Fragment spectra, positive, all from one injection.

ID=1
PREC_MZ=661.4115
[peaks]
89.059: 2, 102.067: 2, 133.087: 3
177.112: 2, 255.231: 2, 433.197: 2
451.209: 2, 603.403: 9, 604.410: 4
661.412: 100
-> C32H62NaO12+; most likely C32H62O12 as [M+Na]+. No structure assigned. Likely class: Carboxylic acids and derivatives. A better scan would help confirm this. RT = 5.0 min.
Possible structures for C32H62O12 [M+Na]+ (probability): CCCCCCCCCCCCCC(=O)OCCOCCOCCOCCOCCOCCOCCOCCOCC(=O)O (in silico), p=0.21; other, p=0.79
Assigned peaks: 89.059 C4H9O2+; 255.231 C16H31O2+; 451.209 C18H36NaO11+; 661.412 precursor

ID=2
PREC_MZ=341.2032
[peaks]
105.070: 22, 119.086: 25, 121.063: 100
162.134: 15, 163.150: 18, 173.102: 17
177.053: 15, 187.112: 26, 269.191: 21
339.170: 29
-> No formula scored well. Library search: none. RT = 3.6 min

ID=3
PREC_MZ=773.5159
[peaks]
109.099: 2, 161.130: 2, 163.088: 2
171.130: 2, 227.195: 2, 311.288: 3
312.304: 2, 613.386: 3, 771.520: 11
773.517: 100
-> No formula scored well. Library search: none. RT = 7.5 min

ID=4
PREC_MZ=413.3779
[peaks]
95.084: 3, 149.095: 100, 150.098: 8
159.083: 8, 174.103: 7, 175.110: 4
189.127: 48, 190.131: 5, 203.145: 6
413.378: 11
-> Tentatively alpha-Tocopherol, Cc1c(C)c2c(c(C)c1O)CCC(C)(CCCC(C)CCCC(C)CCCC(C)C)O2 or a related isomer (C29H50O2, [M+H-H2O]+). Likely class: Prenol lipids. RT = 5.8 min.
Possible structures (probability): alpha-Tocopherol, Cc1c(C)c2c(c(C)c1O)CCC(C)(CCCC(C)CCCC(C)CCCC(C)C)O2 as [M+H-H2O]+, p=0.60; 2,5,7,8-tetramethyl-2-(4,8,12-trimethyltridecyl)chromene, Cc1cc(C)c2c(c1C)OC(C)(CCCC(C)CCCC(C)CCCC(C)C)C=C2 as [M+H]+ (in silico), p=0.04; 2-hexadecyl-2,5,7,8-tetramethyl-3,4-dihydrochromen-6-ol, CCCCCCCCCCCCCCCCC1(C)CCc2c(C)c(O)c(C)c(C)c2O1 as [M+H-H2O]+, p=0.03; Cc1cc(C)c2c(c1C)OC(C)(CCCC(C)CCCC(C)CCCC(C)C)C(O)C2 as [M+H-H2O]+, p=0.03; Cc1c(C)c2c(c(C)c1O)CC(C)(CCCC(C)CCCC(C)CCCC(C)C)OC2 as [M+H-H2O]+, p=0.03; other, p=0.27
Assigned peaks: 149.095 C10H13O+; 189.127 C13H17O+; 413.378 precursor

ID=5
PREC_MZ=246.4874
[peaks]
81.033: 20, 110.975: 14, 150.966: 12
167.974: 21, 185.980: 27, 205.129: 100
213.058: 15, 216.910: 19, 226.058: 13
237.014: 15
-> No formula scored well. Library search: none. RT = 1.3 min

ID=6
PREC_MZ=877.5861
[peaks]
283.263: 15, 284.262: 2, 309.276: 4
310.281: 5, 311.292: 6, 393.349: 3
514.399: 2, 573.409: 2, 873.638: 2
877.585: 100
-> No formula scored well. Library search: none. RT = 5.6 min

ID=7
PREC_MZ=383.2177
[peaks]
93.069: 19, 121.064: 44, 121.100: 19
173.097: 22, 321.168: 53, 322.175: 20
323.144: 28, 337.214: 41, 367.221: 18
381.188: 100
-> Ion formula probably C22H32NaO4+. RT = 3.2 min

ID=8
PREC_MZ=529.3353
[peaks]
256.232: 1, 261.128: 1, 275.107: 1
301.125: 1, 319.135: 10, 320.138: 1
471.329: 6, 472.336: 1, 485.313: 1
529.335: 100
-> Formula candidates: C26H50NaO9+ 0.10. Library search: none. RT = 5.2 min

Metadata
Organism: Homo sapiens
Instrument: maXis
Study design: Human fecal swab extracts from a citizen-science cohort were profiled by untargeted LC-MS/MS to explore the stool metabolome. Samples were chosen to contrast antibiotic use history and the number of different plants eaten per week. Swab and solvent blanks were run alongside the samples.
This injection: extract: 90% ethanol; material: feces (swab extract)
Data set: AMG 500 09202016
